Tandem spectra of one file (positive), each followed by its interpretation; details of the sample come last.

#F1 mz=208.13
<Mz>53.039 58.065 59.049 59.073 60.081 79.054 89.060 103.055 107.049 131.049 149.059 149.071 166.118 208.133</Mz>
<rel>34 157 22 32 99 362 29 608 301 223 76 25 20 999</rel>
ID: Small ions: 60.081 C3H10N+, 58.065 C3H8N+, 53.039 C4H5+. RT 443 s.

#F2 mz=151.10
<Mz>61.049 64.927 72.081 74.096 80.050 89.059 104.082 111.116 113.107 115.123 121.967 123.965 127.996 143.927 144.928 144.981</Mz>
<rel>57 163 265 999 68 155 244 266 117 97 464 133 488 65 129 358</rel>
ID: Small ions: 115.123 C6H15N2+, 80.050 C5H6N+, 74.096 C4H12N+, 72.081 C4H10N+. RT 881 s.

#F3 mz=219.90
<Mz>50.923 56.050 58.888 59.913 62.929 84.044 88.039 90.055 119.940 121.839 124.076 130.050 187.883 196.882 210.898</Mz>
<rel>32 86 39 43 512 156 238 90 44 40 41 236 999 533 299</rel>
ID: Likely inorganic or metal-containing ion. This scan alone may not settle the call. RT 405 s.

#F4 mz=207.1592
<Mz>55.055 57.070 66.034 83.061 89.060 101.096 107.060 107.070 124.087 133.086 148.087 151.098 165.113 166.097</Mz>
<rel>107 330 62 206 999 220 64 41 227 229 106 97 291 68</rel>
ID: Small ions: 151.098 C7H11N4+, 148.087 C8H10N3+, 133.086 C6H13O3+, 124.087 C6H10N3+, 107.060 C6H7N2+, 101.096 C6H13O+, 89.060 C4H9O2+, 83.061 C4H7N2+, 66.034 C4H4N+, 57.070 C4H9+. RT 1440 s.

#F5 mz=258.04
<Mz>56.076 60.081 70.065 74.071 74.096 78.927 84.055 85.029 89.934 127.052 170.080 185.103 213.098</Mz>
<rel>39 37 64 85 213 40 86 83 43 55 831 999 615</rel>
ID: Small ions: 84.055 C3H6N3+, 74.071 C2H8N3+. RT 345 s.

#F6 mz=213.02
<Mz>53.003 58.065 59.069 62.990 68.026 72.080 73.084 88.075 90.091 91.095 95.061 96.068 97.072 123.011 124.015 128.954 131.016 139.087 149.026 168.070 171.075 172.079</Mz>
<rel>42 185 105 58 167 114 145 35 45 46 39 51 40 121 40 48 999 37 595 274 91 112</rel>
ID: No confident match or formula. RT 507 s.

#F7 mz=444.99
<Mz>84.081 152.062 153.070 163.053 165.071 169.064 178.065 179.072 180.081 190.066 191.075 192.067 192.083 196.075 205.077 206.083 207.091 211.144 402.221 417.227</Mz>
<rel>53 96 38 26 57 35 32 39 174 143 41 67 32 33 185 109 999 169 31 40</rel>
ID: Small ions: 165.071 C13H9+, 84.081 C5H10N+. RT 213 s.

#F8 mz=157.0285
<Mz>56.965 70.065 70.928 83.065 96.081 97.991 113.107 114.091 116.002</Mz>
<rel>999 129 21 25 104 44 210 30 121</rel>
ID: Unassigned. RT 1182 s.

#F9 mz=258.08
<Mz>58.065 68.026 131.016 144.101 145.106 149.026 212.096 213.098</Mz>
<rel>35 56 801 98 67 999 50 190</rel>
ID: No annotation. RT 552 s.

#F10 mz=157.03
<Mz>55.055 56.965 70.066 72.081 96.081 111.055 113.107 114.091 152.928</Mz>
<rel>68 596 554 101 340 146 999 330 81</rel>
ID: Small ions: 111.055 C5H7N2O+. RT 706 s.

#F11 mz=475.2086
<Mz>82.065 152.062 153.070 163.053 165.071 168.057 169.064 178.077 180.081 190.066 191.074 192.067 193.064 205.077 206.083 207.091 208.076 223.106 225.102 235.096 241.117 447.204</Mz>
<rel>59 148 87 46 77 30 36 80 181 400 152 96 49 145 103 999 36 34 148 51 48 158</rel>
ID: Small ions: 165.071 C13H9+, 153.070 C12H9+, 82.065 C5H8N+. RT 436 s.

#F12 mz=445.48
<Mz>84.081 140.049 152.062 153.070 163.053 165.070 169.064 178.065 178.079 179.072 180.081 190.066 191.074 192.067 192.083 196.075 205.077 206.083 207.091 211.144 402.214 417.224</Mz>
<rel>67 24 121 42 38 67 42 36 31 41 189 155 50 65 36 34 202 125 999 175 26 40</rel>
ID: Small ions: 165.070 C13H9+, 84.081 C5H10N+. RT 214 s.

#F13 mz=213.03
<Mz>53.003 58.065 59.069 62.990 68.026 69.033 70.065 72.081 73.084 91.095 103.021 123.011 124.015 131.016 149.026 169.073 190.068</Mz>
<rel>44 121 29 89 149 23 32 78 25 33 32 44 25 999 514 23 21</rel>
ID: Unassigned. RT 544 s.

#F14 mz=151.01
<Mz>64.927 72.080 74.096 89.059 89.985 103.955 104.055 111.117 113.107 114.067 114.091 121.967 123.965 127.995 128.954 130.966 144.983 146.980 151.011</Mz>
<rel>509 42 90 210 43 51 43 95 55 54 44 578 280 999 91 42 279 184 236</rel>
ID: No confident match or formula. RT 136 s.

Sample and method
Sample origin: Homo sapiens
Acquired on: Q Exactive
Study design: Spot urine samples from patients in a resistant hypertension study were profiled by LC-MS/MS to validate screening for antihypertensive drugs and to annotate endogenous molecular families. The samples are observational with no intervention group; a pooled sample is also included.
This injection: material: urine; extract: chloroform/methanol/water (1:3:1); clinical group: resistant hypertension patients; smoking: NonSmoker; method: pHILIC, Q Exactive, positive mode MS/MS
Study: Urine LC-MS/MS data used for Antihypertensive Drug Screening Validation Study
